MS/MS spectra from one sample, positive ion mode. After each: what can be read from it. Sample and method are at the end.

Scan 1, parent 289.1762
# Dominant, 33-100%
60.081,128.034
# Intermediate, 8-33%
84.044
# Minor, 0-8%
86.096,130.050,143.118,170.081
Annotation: Ion formula probably C13H25N2O5+. Confidence 0.57. Elutes at 2.4 min.
Peak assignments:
- 170.081: C8H12NO3+
- 143.118: C7H15N2O+
- 128.034: C5H6NO3+
- 86.096: C5H12N+
- 84.044: C4H6NO+
- 60.081: C3H10N+

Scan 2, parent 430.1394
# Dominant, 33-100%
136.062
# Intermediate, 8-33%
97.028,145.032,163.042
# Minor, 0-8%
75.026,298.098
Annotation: Likely formula C16H23N5O7S ([M+H]+, ion C16H24N5O7S+). Likely class: 5'-deoxyribonucleosides. Confidence 0.89. Elutes at 2.4 min.
Possible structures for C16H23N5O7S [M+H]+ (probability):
- CSCC1OC(n2cnc3c(NC4OC(CO)C(O)C4O)ncnc32)C(O)C1O (in silico): 0.20
- none of these: 0.80
Peak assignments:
- 163.042: C6H11O3S+
- 145.032: C6H9O2S+
- 136.062: C5H6N5+
- 97.028: C5H5O2+
- 75.026: C3H7S+

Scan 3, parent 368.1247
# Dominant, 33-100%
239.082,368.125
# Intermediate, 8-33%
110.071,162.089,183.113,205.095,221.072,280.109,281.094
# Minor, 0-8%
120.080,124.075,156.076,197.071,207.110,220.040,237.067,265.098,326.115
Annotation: Precursor loses C5H7NO3 to 239.082. By mass alone: 124.075 C7H10NO+, 120.080 C8H10N+, 110.071 C5H8N3+. Possible markers: 110.071 (histidine immonium). No formula scored well. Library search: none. Elutes at 2.5 min.

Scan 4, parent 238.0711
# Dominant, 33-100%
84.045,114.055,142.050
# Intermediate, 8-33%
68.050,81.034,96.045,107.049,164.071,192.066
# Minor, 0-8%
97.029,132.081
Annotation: [M+H]+ of C11H11NO5; best candidate, uncertain: O=C(CN1C(=O)CCC1C(=O)O)c1ccco1. Likely class: Carboxylic acids and derivatives. Confidence 0.53. Elutes at 2.5 min.
Possible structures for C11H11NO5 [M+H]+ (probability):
- O=C(CN1C(=O)CCC1C(=O)O)c1ccco1: 0.53
- none of these: 0.47
Peak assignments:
- 164.071: C9H10NO2+ (C2H2O3 lost)
- 142.050: C6H8NO3+ (C5H4O2 lost)
- 114.055: C5H8NO2+
- 107.049: C7H7O+
- 97.029: C5H5O2+
- 96.045: C5H6NO+
- 84.045: C4H6NO+
- 81.034: C5H5O+
- 68.050: C4H6N+

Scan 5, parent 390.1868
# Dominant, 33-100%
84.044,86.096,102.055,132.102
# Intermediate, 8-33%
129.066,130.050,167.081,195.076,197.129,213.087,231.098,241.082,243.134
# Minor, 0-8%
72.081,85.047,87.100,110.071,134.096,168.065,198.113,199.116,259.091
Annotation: Tentatively Glu-Glu-Leu, CC(C)CC(NC(=O)C(CCC(=O)O)NC(=O)C(N)CCC(=O)O)C(=O)O or a related isomer (C16H27N3O8, [M+H]+). Likely class: Polypeptides. Confidence 0.52. Elutes at 2.6 min.
Possible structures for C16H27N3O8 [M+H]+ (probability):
- Glu-Glu-Leu, CC(C)CC(NC(=O)C(CCC(=O)O)NC(=O)C(N)CCC(=O)O)C(=O)O: 0.34
- Glu-Glu-Ile, CCC(C)C(NC(=O)C(CCC(=O)O)NC(=O)C(N)CCC(=O)O)C(=O)O: 0.10
- none of these: 0.56
Peak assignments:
- 243.134: C11H19N2O4+
- 241.082: C10H13N2O5+
- 231.098: C9H15N2O5+
- 213.087: C9H13N2O4+
- 197.129: C10H17N2O2+
- 195.076: C9H11N2O3+
- 168.065: C8H10NO3+
- 167.081: C8H11N2O2+
- 134.096: C9H12N+
- 132.102: C6H14NO2+
- 130.050: C5H8NO3+
- 129.066: C5H9N2O2+
- 110.071: C5H8N3+
- 102.055: C4H8NO2+
- 86.096: C5H12N+
- 84.044: C4H6NO+
- 72.081: C4H10N+

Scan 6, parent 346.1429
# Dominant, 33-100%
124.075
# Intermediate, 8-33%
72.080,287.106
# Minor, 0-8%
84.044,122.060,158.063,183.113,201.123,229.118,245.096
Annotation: By mass alone: 124.075 C7H10NO+, 122.060 C7H8NO+, 72.080 C4H10N+. Tentative formulas, best first: C14H24N3O5S+ 0.50. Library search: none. Elutes at 2.6 min.

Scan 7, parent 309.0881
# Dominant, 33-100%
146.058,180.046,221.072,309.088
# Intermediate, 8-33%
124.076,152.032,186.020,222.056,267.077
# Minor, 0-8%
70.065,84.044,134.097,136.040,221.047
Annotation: Precursor loses C2H2O to 267.077, C5H7NO3 to 180.046. By mass alone: 124.076 C7H10NO+. Tentative formulas, best first: C12H18N2NaO4S+ 0.15. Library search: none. Elutes at 2.6 min.

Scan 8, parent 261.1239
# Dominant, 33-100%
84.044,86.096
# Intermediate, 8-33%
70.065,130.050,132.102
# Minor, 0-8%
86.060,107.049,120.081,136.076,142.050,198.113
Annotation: [M+H]+ of C14H16N2O3; probably cyclo(tyrosyl-prolyl), O=C1NC(Cc2ccc(O)cc2)C(=O)N2CCCC12 or a near isomer. Likely class: Carboxylic acids and derivatives. Confidence 0.72. Elutes at 2.7 min.
Possible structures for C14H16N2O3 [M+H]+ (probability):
- cyclo(tyrosyl-prolyl), O=C1NC(Cc2ccc(O)cc2)C(=O)N2CCCC12: 0.72
- cyclo(Phe-4-Hyp), O=C1C(Cc2ccccc2)N=C(O)C2CC(O)CN12: 0.14
- cyclo(-L-Phe-D-6-Hyp), O=C1C(Cc2ccccc2)N=C(O)C2(O)CCCN12: 0.04
- none of these: 0.10
Peak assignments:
- 136.076: C8H10NO+
- 130.050: C5H8NO3+
- 107.049: C7H7O+
- 86.096: C5H12N+
- 86.060: C4H8NO+
- 84.044: C4H6NO+
- 70.065: C4H8N+

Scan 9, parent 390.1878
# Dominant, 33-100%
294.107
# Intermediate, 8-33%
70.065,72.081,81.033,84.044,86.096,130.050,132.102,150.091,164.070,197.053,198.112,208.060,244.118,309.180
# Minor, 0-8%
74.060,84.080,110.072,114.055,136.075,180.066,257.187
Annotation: Likely formula C16H27N3O8 ([M+H]+, ion C16H28N3O8+). This scan alone may not settle the call. Confidence 0.80. Elutes at 2.7 min.
Peak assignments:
- 257.187: C13H25N2O3+
- 244.118: C11H18NO5+
- 208.060: C10H10NO4+
- 198.112: C10H16NO3+
- 180.066: C9H10NO3+
- 164.070: C9H10NO2+
- 150.091: C9H12NO+
- 136.075: C8H10NO+
- 132.102: C6H14NO2+
- 130.050: C5H8NO3+
- 114.055: C5H8NO2+
- 110.072: C5H8N3+
- 86.096: C5H12N+
- 84.080: C5H10N+
- 84.044: C4H6NO+
- 81.033: C5H5O+
- 74.060: C3H8NO+
- 72.081: C4H10N+
- 70.065: C4H8N+

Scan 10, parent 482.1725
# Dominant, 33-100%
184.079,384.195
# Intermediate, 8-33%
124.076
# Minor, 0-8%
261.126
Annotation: Precursor loses H3PO4 to 384.195. By mass alone: 124.076 C7H10NO+. Tentative formulas, best first: C20H33KN3O6S+ 0.12. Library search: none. Elutes at 2.8 min.

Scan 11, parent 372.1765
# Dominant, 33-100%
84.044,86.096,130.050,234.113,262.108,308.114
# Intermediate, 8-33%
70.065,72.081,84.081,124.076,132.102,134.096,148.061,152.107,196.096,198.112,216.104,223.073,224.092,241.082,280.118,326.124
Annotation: Ion formula probably C16H26N3O7+. Confidence 0.63. Elutes at 2.9 min.
Peak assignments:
- 326.124: C15H20NO7+ (CH6N2 lost)
- 280.118: C14H18NO5+ (C2H8N2O2 lost)
- 262.108: C14H16NO4+
- 241.082: C10H13N2O5+
- 234.113: C13H16NO3+
- 224.092: C11H14NO4+
- 198.112: C10H16NO3+
- 196.096: C10H14NO3+
- 152.107: C9H14NO+
- 148.061: C5H10NO4+
- 134.096: C9H12N+
- 132.102: C6H14NO2+
- 130.050: C5H8NO3+
- 124.076: C7H10NO+
- 86.096: C5H12N+
- 84.081: C5H10N+
- 84.044: C4H6NO+
- 72.081: C4H10N+
- 70.065: C4H8N+

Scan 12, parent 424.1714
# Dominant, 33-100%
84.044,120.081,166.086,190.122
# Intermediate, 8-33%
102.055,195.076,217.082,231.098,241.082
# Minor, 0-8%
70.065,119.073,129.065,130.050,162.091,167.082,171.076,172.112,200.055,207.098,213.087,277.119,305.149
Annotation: Tentatively Glu-Glu-Phe, NC(CCC(=O)O)C(=O)NC(CCC(=O)O)C(=O)NC(Cc1ccccc1)C(=O)O or a related isomer (C19H25N3O8, [M+H]+). Likely class: Polypeptides. Confidence 0.60. Elutes at 2.9 min.
Possible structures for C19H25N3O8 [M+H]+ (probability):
- Glu-Glu-Phe, NC(CCC(=O)O)C(=O)NC(CCC(=O)O)C(=O)NC(Cc1ccccc1)C(=O)O: 0.60
- none of these: 0.40
Peak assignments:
- 305.149: C16H21N2O4+
- 277.119: C14H17N2O4+
- 241.082: C10H13N2O5+
- 231.098: C9H15N2O5+
- 217.082: C8H13N2O5+
- 213.087: C9H13N2O4+
- 207.098: C7H15N2O5+
- 195.076: C9H11N2O3+
- 190.122: C12H16NO+
- 172.112: C12H14N+
- 171.076: C7H11N2O3+
- 167.082: C8H11N2O2+
- 166.086: C9H12NO2+
- 130.050: C5H8NO3+
- 129.065: C5H9N2O2+
- 120.081: C8H10N+
- 102.055: C4H8NO2+
- 84.044: C4H6NO+
- 70.065: C4H8N+

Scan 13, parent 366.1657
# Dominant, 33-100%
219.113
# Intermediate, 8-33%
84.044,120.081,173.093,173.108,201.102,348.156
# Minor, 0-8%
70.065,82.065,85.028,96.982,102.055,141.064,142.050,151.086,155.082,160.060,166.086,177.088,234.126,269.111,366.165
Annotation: Tentatively Ala-Glu-Phe, CC(N)C(=O)NC(CCC(=O)O)C(=O)NC(Cc1ccccc1)C(=O)O or a related isomer (C17H23N3O6, [M+H]+). Confidence 0.51. Elutes at 2.9 min.
Peak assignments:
- 366.165: C17H24N3O6+ precursor
- 348.156: C17H22N3O5+ (H2O lost)
- 219.113: C12H15N2O2+
- 201.102: C12H13N2O+
- 177.088: C6H13N2O4+
- 173.108: C11H13N2+
- 173.093: C7H13N2O3+
- 166.086: C9H12NO2+
- 160.060: C6H10NO4+
- 155.082: C7H11N2O2+
- 151.086: C8H11N2O+
- 120.081: C8H10N+
- 102.055: C4H8NO2+
- 85.028: C4H5O2+
- 84.044: C4H6NO+
- 82.065: C5H8N+
- 70.065: C4H8N+

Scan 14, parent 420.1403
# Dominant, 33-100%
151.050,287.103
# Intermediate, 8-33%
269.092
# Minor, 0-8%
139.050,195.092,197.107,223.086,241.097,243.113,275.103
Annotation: Tentative formulas, best first: C19H22N3O8+ 0.80. Top candidate: [M+H]+ of C19H21N3O8. Under C19H22N3O8+: assigned ions: 287.103 C15H15N2O4+, 269.092 C15H13N2O3+, 243.113 C14H15N2O2+, 241.097 C14H13N2O2+, 223.086 C14H11N2O+, 195.092 C13H11N2+, 151.050 C7H7N2O2+. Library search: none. Elutes at 2.9 min.

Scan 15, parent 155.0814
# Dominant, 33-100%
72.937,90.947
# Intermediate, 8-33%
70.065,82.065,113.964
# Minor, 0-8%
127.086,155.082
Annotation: Ion formula probably C7H11N2O2+. Much of the strong signal is not assigned to this ion. Elutes at 3.1 min.

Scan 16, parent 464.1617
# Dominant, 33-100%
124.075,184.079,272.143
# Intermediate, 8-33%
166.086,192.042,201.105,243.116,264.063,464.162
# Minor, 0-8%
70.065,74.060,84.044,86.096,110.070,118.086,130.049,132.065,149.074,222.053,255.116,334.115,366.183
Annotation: By mass alone: 132.065 C5H10NO3+, 124.075 C7H10NO+, 74.060 C3H8NO+, 70.065 C4H8N+. No formula scored well. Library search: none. Elutes at 3.1 min.

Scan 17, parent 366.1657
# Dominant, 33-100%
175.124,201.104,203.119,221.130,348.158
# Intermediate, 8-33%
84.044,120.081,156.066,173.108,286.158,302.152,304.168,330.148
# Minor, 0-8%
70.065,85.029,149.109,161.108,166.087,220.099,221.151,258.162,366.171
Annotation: Ion formula C17H24N3O6+; adduct and structure open. This scan alone may not settle the call. Elutes at 3.1 min.

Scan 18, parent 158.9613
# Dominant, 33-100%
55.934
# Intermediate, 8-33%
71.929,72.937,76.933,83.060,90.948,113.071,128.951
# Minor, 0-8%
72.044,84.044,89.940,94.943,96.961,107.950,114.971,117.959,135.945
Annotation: Likely inorganic or metal-containing ion. Confidence 0.80. Elutes at 3.1 min.

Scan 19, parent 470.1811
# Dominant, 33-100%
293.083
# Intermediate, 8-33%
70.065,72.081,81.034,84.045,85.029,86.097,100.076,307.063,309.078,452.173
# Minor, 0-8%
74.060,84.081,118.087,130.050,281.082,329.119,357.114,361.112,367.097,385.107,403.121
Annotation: Ion formula C25H28NO8+; adduct and structure open. Elutes at 3.1 min.

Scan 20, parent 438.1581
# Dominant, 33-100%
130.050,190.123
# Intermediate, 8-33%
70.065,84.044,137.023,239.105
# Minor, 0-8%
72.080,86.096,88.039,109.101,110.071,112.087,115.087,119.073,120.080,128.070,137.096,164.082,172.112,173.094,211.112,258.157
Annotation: Likely formula C21H27NO7S ([M+H]+, ion C21H28NO7S+). Likely class: Carboxylic acids and derivatives. This scan alone may not settle the call. Confidence 0.75. Elutes at 3.2 min.
Peak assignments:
- 211.112: C15H15O+
- 190.123: C12H16NO+
- 172.112: C12H14N+
- 137.096: C9H13O+
- 137.023: C7H5O3+
- 130.050: C5H8NO3+
- 128.070: C6H10NO2+
- 120.080: C8H10N+
- 109.101: C8H13+
- 88.039: C3H6NO2+
- 86.096: C5H12N+
- 84.044: C4H6NO+
- 72.080: C4H10N+
- 70.065: C4H8N+

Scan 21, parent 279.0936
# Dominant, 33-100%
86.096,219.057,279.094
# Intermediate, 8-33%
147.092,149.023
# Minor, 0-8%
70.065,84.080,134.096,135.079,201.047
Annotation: By mass alone: 147.092 C9H11N2+, 86.096 C5H12N+, 70.065 C4H8N+. Possible markers: 86.096 (leucine or isoleucine immonium). No formula scored well. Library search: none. Elutes at 3.2 min.

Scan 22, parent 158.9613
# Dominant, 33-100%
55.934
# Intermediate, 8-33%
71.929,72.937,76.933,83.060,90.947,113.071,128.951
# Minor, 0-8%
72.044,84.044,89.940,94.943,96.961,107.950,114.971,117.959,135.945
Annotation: Likely inorganic or metal-containing ion. Confidence 0.80. Elutes at 3.2 min.

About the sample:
Sample origin: Amycolatopsis japonicum
MS platform: Orbitrap ID-X
Preparation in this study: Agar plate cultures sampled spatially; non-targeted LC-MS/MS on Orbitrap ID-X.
Setting: agar plate
Data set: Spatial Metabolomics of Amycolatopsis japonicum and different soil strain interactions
